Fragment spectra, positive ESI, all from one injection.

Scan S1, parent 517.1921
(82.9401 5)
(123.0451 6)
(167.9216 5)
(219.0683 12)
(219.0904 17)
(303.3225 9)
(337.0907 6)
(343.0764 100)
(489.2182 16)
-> Tentative formulas, best first: C27H34ClN2O4S+ (66% of fragment height). Eluted at 84 s.

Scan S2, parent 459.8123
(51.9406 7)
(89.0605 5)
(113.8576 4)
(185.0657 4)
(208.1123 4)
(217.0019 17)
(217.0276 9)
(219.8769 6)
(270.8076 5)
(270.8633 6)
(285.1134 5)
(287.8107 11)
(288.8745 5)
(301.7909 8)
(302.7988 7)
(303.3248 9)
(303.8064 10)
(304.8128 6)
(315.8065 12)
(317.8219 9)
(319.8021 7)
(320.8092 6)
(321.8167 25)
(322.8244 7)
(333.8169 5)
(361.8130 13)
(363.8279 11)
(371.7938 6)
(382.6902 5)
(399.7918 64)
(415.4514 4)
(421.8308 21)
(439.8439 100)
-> Reads as inorganic or metal-containing ion. Eluted at 86 s.

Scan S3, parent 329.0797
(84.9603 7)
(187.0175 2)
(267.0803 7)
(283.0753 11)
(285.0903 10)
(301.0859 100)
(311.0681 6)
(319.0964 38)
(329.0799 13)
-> Neutral losses: CO to 301.0859, CH2O2 to 283.0753. Eluted at 86 s.

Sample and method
Organism listed for the study: Staphylococcus
Acquired on: Q Exactive HF
Study design: Butanol-extracted peptides from bacterial culture supernatants of Staphylococcus were analysed by non-targeted LC-MS/MS. The design includes heterologous expression of an antimicrobial peptide gene cluster and knockouts of individual cluster genes, plus cultures in different media.
Preparation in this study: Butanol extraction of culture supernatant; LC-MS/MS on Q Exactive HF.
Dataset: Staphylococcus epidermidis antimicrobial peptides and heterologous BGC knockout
Keywords: Antimicrobial Peptides, Non-targeted Metabolomics
MassIVE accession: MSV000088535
